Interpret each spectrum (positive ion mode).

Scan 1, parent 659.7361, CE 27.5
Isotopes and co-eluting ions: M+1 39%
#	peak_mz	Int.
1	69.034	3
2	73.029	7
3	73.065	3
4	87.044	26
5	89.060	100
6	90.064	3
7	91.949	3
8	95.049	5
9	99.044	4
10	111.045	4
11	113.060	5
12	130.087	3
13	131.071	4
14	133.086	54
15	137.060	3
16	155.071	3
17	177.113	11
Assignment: By mass alone: 89.060 C4H9O2+, 87.044 C4H7O2+, 73.029 C3H5O2+. Formula: undetermined. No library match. Elutes at 72 s.

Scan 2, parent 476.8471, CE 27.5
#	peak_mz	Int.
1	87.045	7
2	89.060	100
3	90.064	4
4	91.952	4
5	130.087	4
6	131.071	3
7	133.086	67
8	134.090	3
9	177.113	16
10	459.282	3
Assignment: By mass alone: 89.060 C4H9O2+, 87.045 C4H7O2+. Formula: undetermined. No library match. Elutes at 73 s.

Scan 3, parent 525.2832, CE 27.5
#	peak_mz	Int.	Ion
1	73.029	1	C3H5O2+
2	87.044	1	C4H7O2+
3	89.060	7	C4H9O2+
4	91.953	1
5	133.086	2	C6H13O3+
6	360.858	1
7	405.914	1
8	525.290	100	C22H46NaO12+ (precursor)
Assignment: Tentatively undecaethylene glycol, OCCOCCOCCOCCOCCOCCOCCOCCOCCOCCOCCO or a related isomer (C22H46O12, [M+Na]+). Confidence 0.60. Elutes at 81 s.
Possible structures for C22H46O12 [M+Na]+ (probability): undecaethylene glycol, OCCOCCOCCOCCOCCOCCOCCOCCOCCOCCOCCO 36%; none of these 64%

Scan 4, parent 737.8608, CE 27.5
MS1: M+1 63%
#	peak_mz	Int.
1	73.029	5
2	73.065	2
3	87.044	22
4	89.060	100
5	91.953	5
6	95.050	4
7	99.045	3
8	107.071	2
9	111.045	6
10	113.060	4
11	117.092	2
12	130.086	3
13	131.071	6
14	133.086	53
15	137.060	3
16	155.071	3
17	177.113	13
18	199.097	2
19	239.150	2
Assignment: By mass alone: 89.060 C4H9O2+, 87.044 C4H7O2+, 73.029 C3H5O2+. Formula: undetermined. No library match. Elutes at 82 s.

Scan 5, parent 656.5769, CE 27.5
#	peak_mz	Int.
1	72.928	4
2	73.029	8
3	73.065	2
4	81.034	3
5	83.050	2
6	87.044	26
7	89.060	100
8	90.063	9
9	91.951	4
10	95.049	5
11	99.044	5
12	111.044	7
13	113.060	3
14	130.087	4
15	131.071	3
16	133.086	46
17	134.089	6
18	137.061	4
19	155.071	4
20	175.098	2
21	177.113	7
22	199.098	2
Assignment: By mass alone: 89.060 C4H9O2+, 87.044 C4H7O2+, 73.029 C3H5O2+. Formula: undetermined. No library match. Elutes at 72 s.

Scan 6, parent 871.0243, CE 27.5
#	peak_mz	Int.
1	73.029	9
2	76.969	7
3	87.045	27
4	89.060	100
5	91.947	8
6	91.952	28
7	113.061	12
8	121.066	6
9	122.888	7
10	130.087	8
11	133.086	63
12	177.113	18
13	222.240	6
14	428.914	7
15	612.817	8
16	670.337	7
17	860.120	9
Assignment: By mass alone: 89.060 C4H9O2+, 87.045 C4H7O2+, 73.029 C3H5O2+. Formula: undetermined. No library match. Elutes at 93 s.

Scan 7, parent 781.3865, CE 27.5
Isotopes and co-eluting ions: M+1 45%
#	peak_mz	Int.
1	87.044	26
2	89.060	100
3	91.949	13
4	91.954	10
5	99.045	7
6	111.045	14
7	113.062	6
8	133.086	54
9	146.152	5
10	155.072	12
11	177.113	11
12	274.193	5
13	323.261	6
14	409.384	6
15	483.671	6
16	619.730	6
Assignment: By mass alone: 89.060 C4H9O2+, 87.044 C4H7O2+. Formula: undetermined. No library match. Elutes at 87 s.

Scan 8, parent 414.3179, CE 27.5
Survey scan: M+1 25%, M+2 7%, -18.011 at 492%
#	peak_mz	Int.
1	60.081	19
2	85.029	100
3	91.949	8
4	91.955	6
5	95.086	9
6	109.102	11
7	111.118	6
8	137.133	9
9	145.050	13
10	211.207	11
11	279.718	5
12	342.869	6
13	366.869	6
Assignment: By mass alone: 137.133 C10H17+, 111.118 C8H15+, 109.102 C8H13+, 95.086 C7H11+, 85.029 C4H5O2+, 60.081 C3H10N+. Candidate ion formulas, none certain: C23H44NO5+ 0.42. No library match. Elutes at 122 s.

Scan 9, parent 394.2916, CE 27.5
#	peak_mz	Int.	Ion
1	60.081	20	C3H10N+
2	69.070	6	C5H9+
3	81.070	6	C6H9+
4	85.029	100	C4H5O2+
5	88.076	5	C4H10NO+
6	91.952	5
7	93.070	6	C7H9+
8	95.086	6	C7H11+
9	98.097	12	C6H12N+
10	107.086	6	C8H11+
11	116.108	12	C6H14NO+
12	121.102	9	C9H13+
13	144.103	7	C7H14NO2+
14	156.139	24	C9H18NO+
15	157.051	8	C7H9O4+
16	174.150	91	C9H20NO2+
17	191.181	8	C14H23+
18	215.182	7	C16H23+
19	261.223	5	C18H29O+
20	353.030	12
21	376.322	51
22	394.296	35	C23H40NO4+ (precursor)
Assignment: Ion formula probably C23H40NO4+. Confidence 0.59. The spectrum may be mixed. Elutes at 116 s.

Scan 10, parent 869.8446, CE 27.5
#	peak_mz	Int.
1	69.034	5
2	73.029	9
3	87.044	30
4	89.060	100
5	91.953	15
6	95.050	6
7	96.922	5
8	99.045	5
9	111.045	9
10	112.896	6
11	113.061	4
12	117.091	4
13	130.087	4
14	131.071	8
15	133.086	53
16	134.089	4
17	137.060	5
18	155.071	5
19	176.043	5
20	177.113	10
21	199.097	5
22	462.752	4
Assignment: By mass alone: 89.060 C4H9O2+, 87.044 C4H7O2+, 73.029 C3H5O2+. Formula: undetermined. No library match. Elutes at 74 s.

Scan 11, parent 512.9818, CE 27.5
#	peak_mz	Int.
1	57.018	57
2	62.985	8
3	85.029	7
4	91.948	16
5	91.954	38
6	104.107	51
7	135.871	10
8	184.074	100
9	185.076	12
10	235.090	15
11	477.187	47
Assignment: By mass alone: 104.107 C5H14NO+, 85.029 C4H5O2+. Formula: undetermined. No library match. The spectrum may be mixed. Elutes at 90 s.

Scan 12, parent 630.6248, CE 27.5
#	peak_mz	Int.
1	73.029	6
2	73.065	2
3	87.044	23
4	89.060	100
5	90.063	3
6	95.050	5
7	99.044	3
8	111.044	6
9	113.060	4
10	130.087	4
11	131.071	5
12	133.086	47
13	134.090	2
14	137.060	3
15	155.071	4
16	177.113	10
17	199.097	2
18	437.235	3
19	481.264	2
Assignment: By mass alone: 89.060 C4H9O2+, 87.044 C4H7O2+, 73.029 C3H5O2+. Formula: undetermined. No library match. Elutes at 72 s.

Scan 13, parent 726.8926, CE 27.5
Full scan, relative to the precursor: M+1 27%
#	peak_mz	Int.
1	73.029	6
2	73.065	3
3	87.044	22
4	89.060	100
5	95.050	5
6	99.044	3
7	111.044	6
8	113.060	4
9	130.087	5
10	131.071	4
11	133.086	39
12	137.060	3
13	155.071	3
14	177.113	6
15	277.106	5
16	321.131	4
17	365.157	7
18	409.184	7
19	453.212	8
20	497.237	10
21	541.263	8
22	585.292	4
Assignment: Likely multiply charged ion. This ion alone may not settle the call. Confidence 0.90. Elutes at 79 s.

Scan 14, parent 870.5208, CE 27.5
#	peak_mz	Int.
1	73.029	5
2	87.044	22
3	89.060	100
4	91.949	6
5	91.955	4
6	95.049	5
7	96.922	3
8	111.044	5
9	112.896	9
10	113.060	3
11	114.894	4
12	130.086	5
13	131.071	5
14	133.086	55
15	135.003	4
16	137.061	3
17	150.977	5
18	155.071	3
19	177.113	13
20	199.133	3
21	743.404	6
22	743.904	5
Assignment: Likely multiply charged ion. This ion alone may not settle the call. Confidence 0.90. The spectrum may be mixed. Elutes at 77 s.

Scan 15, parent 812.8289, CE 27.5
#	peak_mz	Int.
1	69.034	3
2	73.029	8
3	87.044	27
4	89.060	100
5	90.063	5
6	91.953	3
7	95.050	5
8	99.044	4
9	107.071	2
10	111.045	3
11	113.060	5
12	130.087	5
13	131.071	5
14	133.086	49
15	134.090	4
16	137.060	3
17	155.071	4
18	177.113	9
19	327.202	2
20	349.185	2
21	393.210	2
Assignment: By mass alone: 89.060 C4H9O2+, 87.044 C4H7O2+, 73.029 C3H5O2+. Formula: undetermined. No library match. Elutes at 73 s.

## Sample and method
Sample origin: Mus musculus
Instrument: Thermo Q Exactive Orbitrap
Material: blood plasma
Treatment: vehicle
Medium: high-fat diet
Sample: diet: HFD; chromatography: Reversed phase; Thermo Acclaim C30 (150 x 2.1mm,3um); sample source: Plasma
Dataset: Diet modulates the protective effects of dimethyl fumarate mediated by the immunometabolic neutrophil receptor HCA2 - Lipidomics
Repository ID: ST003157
